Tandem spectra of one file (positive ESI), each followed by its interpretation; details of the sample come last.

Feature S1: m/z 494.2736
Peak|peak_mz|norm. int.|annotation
1|81.0703|140|C6H9+
2|85.0289|63|C4H5O2+
3|85.0653|510|C5H9O+
4|86.0242|121|C3H4NO2+
5|93.0702|128|C7H9+
6|95.0858|321|C7H11+
7|97.0650|62|C6H9O+
8|107.0856|184|C8H11+
9|119.0852|104|C9H11+
10|123.0804|126|C8H11O+
11|125.0960|61|C8H13O+
12|135.0804|161|C9H11O+
13|139.0751|69|C8H11O2+
14|147.1164|113|C11H15+
15|152.1066|143|C9H14NO+
16|159.1169|119|C12H15+
17|163.0751|228|C10H11O2+
18|180.1015|999|C10H14NO2+
19|181.0853|374|
20|181.1046|158|
21|192.1014|631|
22|193.1047|107|
23|210.1111|61|
24|252.1591|102|C14H22NO3+
25|414.2257|169|C21H34O8+•
26|446.2523|128|
27|447.2556|61|
28|476.2652|107|C26H38NO7+ (loss of H2O)
Result: Best ion formula, uncertain: C26H40NO8+. (p = 0.83). Retention time: 845 s.

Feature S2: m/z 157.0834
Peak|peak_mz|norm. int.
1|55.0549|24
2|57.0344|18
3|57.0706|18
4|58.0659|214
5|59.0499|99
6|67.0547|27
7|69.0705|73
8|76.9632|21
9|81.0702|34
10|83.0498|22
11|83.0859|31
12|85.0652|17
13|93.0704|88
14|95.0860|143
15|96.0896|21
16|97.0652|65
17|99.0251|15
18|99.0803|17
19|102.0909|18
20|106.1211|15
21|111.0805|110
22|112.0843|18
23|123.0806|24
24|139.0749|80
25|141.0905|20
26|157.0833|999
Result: Fragments with one fitting formula: 85.0652 C5H9O+, 83.0498 C5H7O+, 59.0499 C3H7O+, 57.0706 C4H9+. No confident formula. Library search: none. Retention time: 753 s.

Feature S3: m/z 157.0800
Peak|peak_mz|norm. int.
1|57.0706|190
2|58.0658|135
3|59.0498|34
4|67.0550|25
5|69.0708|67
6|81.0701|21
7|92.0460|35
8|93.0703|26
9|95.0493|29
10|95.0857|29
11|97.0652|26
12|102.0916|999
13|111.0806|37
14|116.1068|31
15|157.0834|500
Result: Fragments with one fitting formula: 69.0708 C5H9+, 58.0658 C3H8N+, 57.0706 C4H9+. No confident formula. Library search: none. Retention time: 878 s.

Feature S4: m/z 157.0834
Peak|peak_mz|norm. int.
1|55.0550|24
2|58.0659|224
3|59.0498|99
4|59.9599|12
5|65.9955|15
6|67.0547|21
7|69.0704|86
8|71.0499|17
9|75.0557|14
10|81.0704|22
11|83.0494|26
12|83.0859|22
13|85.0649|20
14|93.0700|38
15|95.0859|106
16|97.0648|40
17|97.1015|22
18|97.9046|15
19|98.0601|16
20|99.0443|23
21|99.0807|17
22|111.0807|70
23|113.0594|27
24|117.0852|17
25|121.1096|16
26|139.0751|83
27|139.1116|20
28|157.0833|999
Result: Best ion formula, uncertain: C6H14NaO3+. This spectrum alone may not be enough to confirm it. Retention time: 800 s.

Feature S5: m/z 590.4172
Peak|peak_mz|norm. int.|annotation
1|57.0341|40|
2|57.0706|92|C4H9+
3|62.0608|46|C2H8NO+
4|67.0550|161|C5H7+
5|69.0704|112|C5H9+
6|71.0862|48|C5H11+
7|81.0704|208|C6H9+
8|83.0859|136|C6H11+
9|91.0547|90|C7H7+
10|95.0860|261|C7H11+
11|97.0651|45|C6H9O+
12|97.1014|108|C7H13+
13|107.0856|79|C8H11+
14|109.1013|162|C8H13+
15|119.0855|94|C9H11+
16|121.1011|94|C9H13+
17|129.0546|272|C6H9O3+
18|133.1013|148|C10H13+
19|147.1166|47|C11H15+
20|163.0747|108|
21|180.1016|92|C10H14NO2+
22|181.0855|999|C10H13O3+
23|182.0897|76|
24|198.1121|333|C10H16NO3+
25|282.1686|180|
26|300.1806|75|
27|357.3512|75|C26H45+
28|418.4014|86|
Result: Tentatively the lipid LPE 26:2 (C31H60NO7P, [M+H]+). (p = 0.80). Retention time: 879 s.

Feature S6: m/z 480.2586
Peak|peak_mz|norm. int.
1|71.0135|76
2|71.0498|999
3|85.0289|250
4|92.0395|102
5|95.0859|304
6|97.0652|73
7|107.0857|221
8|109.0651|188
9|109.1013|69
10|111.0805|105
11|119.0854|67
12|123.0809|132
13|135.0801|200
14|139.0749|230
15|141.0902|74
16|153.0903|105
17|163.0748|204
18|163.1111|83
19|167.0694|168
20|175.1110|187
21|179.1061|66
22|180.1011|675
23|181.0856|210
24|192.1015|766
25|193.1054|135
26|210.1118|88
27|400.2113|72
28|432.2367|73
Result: Fragments with one fitting formula: 123.0809 C8H11O+, 119.0854 C9H11+, 109.1013 C8H13+, 109.0651 C7H9O+, 107.0857 C8H11+, 97.0652 C6H9O+, 95.0859 C7H11+, 85.0289 C4H5O2+, 71.0498 C4H7O+, 71.0135 C3H3O2+. No confident formula. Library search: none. Retention time: 798 s.

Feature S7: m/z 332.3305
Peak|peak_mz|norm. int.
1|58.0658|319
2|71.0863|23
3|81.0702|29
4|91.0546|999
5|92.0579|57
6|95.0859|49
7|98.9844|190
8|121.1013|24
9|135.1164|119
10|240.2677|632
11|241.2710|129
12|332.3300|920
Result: Fragments with one fitting formula: 135.1164 C10H15+, 91.0546 C7H7+, 58.0658 C3H8N+. No confident formula. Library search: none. Retention time: 973 s.

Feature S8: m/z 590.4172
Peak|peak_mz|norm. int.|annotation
1|55.0187|196|C3H3O+
2|55.0550|193|C4H7+
3|57.0342|216|C3H5O+
4|57.0706|261|C4H9+
5|67.0548|533|C5H7+
6|69.0706|335|C5H9+
7|71.0862|215|C5H11+
8|81.0703|664|C6H9+
9|83.0859|258|C6H11+
10|91.0544|226|C7H7+
11|93.0702|99|C7H9+
12|95.0859|628|C7H11+
13|97.1015|361|C7H13+
14|98.9842|194|H4O4P+
15|105.0701|95|C8H9+
16|107.0856|273|C8H11+
17|109.1012|408|C8H13+
18|111.1170|91|C8H15+
19|119.0860|393|C9H11+
20|121.1011|335|C9H13+
21|123.1168|99|C9H15+
22|129.0546|999|C6H9O3+
23|133.1013|357|C10H13+
24|147.1169|118|C11H15+
25|357.3499|127|
26|418.4038|218|C28H52NO+
27|449.3960|95|
28|560.2817|110|
Result: Ion C31H61NO7P+, likely [M+H]+ of C31H60NO7P; structure open. Class: Glycerophospholipids. (p = 0.88). Retention time: 909 s.

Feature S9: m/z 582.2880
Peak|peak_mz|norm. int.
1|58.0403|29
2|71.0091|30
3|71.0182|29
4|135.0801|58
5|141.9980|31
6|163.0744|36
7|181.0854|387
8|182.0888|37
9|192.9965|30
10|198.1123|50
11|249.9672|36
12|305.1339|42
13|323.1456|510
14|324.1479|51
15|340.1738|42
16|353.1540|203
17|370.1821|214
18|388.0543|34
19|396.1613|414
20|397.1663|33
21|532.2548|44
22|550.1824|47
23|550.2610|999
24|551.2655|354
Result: Ion C27H45NNaO11+, likely [M+Na]+ of C27H45NO11; structure open. Retention time: 792 s.

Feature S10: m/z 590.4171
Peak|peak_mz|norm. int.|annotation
1|55.0550|106|C4H7+
2|57.0706|99|C4H9+
3|62.0607|115|C2H8NO+
4|67.0549|482|C5H7+
5|69.0706|418|C5H9+
6|71.0862|261|C5H11+
7|79.0548|109|C6H7+
8|81.0704|754|C6H9+
9|83.0860|356|C6H11+
10|85.1017|96|C6H13+
11|93.0702|231|C7H9+
12|95.0859|573|C7H11+
13|97.0650|222|C6H9O+
14|97.1014|273|C7H13+
15|107.0856|194|C8H11+
16|109.1012|335|C8H13+
17|119.0852|189|C9H11+
18|121.1012|246|C9H13+
19|129.0546|881|C6H9O3+
20|133.1009|360|C10H13+
21|135.1163|119|C10H15+
22|333.1666|483|
23|357.3513|100|C26H45+
24|406.1831|701|
25|418.3993|113|
26|449.3941|104|
27|560.2800|999|
28|561.2837|224|
Result: Best ion formula, uncertain: C31H61NO7P+. (p = 0.80). Retention time: 943 s.

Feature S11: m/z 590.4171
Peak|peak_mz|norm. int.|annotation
1|57.0342|178|C3H5O+
2|57.0707|316|C4H9+
3|62.0607|165|C2H8NO+
4|67.0549|467|C5H7+
5|69.0705|337|C5H9+
6|71.0861|135|C5H11+
7|79.0546|153|C6H7+
8|81.0704|602|C6H9+
9|83.0858|525|C6H11+
10|91.0546|176|C7H7+
11|92.0390|166|
12|93.0704|318|C7H9+
13|95.0859|755|C7H11+
14|97.0651|298|C6H9O+
15|97.1014|331|C7H13+
16|107.0860|165|C8H11+
17|109.1010|367|C8H13+
18|119.0857|298|C9H11+
19|121.1014|497|C9H13+
20|123.1169|167|C9H15+
21|129.0547|999|C6H9O3+
22|133.1010|550|C10H13+
23|147.1163|143|C11H15+
24|333.1651|312|
25|406.1829|432|
26|418.4023|132|
27|419.4094|104|
28|560.2796|494|
Result: Ion C31H61NO7P+, likely [M+H]+ of C31H60NO7P; structure open. Class: Glycerophospholipids. (p = 0.85). Retention time: 975 s.

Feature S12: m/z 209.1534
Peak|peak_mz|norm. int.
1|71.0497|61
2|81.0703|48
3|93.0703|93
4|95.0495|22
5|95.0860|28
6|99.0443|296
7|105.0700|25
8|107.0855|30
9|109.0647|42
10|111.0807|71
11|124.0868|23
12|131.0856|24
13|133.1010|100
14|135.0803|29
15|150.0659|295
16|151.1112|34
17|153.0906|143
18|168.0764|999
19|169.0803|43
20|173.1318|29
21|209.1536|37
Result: Best ion formula, uncertain: C13H21O2+. Much of the strong signal is not assigned to this ion. Retention time: 954 s.

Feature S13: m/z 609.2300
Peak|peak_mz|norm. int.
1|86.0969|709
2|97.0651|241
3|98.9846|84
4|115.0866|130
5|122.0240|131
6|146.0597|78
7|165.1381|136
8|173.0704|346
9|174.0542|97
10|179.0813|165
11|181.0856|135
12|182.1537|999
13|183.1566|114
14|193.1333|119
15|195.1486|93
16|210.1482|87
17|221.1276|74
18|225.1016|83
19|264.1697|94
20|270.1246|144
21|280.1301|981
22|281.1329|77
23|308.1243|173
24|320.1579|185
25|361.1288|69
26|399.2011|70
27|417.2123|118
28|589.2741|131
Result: Fragments with one fitting formula: 115.0866 C5H11N2O+, 97.0651 C6H9O+, 86.0969 C5H12N+. No confident formula. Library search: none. Retention time: 861 s.

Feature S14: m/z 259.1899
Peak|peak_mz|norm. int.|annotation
1|55.0549|107|C4H7+
2|57.0706|273|C4H9+
3|71.0861|335|C5H11+
4|83.0497|112|C5H7O+
5|101.0600|985|C5H9O2+
6|102.0635|49|
7|111.0442|921|C6H7O2+
8|112.0477|62|
9|129.0546|999|C6H9O3+
10|130.0575|60|
11|147.0648|270|C6H11O4+
Result: Likely Mono(2-ethylhexyl) adipate, CCCCC(CC)COC(=O)CCCCC(=O)O or a close isomer (C14H26O4, [M+H]+). Class: Fatty Acyls. (p = 0.83). Retention time: 1022 s.
Ranked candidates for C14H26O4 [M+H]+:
- Mono(2-ethylhexyl) adipate, CCCCC(CC)COC(=O)CCCCC(=O)O 40%
- Diisobutyl adipate, CC(C)COC(=O)CCCCC(=O)OCC(C)C 4%
- none of these 56%

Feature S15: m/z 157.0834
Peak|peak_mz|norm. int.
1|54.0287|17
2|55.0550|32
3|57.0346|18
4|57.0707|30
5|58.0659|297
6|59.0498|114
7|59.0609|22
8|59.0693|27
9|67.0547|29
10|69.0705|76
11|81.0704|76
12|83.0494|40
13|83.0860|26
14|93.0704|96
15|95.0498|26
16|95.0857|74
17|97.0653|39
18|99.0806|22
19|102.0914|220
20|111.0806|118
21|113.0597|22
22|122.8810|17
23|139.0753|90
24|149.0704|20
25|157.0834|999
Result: Fragments with one fitting formula: 83.0494 C5H7O+, 59.0498 C3H7O+, 57.0707 C4H9+. No confident formula. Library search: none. Retention time: 933 s.

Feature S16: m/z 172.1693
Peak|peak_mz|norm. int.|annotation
1|55.0550|39|C4H7+
2|55.9907|13|
3|57.0341|20|C3H5O+
4|57.0705|73|C4H9+
5|67.0548|25|C5H7+
6|69.0703|60|C5H9+
7|71.0499|14|
8|72.0449|245|C3H6NO+
9|74.0606|21|C3H8NO+ (loss of C7H14)
10|74.0811|13|
11|83.0859|98|C6H11+ (loss of C4H11NO)
12|85.1020|15|C6H13+ (loss of C4H9NO)
13|88.0762|206|C4H10NO+ (loss of C6H12)
14|89.0713|351|
15|93.0571|27|
16|95.0858|88|C7H11+ (loss of C3H11NO)
17|101.0709|16|
18|102.0915|102|C5H12NO+ (loss of C5H10)
19|109.1013|38|C8H13+ (loss of C2H9NO)
20|125.0959|16|
21|130.0608|97|
22|138.0422|16|
23|153.0911|19|
24|170.0962|299|
25|172.1691|999|C10H22NO+ (precursor)
Result: Ion C10H22NO+, likely [M+H]+ of C10H21NO; structure open. (p = 0.98). Retention time: 907 s.
Ranked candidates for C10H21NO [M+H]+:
- Decanamide, CCCCCCCCCC(N)=O 32%
- none of these 68%

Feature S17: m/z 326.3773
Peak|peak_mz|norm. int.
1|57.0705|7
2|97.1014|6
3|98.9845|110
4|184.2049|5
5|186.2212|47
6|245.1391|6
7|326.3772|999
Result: Best ion formula, uncertain: C22H48N+. Retention time: 1010 s.

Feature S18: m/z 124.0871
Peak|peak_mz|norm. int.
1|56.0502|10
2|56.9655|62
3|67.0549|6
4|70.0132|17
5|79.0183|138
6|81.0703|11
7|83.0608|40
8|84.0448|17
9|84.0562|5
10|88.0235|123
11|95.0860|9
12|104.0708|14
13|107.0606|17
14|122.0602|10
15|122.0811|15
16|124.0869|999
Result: Best ion formula, uncertain: C6H10N3+. This spectrum alone may not be enough to confirm it. Retention time: 748 s.

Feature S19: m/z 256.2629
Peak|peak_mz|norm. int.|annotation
1|50.9298|13|
2|57.0707|66|C4H9+
3|61.9028|11|
4|69.0705|22|C5H9+
5|71.0499|11|C4H7O+
6|71.0862|54|C5H11+
7|74.0606|25|C3H8NO+
8|81.0705|17|C6H9+
9|83.0860|23|C6H11+
10|85.1019|14|C6H13+
11|88.0761|143|C4H10NO+
12|89.0601|69|
13|95.0859|30|C7H11+
14|97.1014|21|C7H13+
15|100.0760|29|C5H10NO+
16|100.9080|14|
17|102.0917|104|C5H12NO+
18|107.0854|19|C8H11+
19|109.1015|17|C8H13+
20|111.0443|20|
21|116.1071|58|C6H14NO+
22|121.1013|17|C9H13+
23|128.0703|84|
24|135.1165|15|C10H15+
25|165.8416|16|
26|207.1167|23|
27|219.8171|13|
28|256.2629|999|C16H34NO+ (precursor)
Result: [M+H]+ of C16H33NO; a weak lead is Palmitamide, CCCCCCCCCCCCCCCC(N)=O or something close to it. Class: Fatty Acyls. (p = 0.61). Retention time: 932 s.
Ranked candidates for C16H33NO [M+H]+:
- Palmitamide, CCCCCCCCCCCCCCCC(N)=O 61%
- none of these 39%

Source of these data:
MS platform: Q Exactive
Preparation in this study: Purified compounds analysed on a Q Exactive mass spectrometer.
Sample: run type: standard; method: Q Exactive
Study: Theonella swinhoei standards
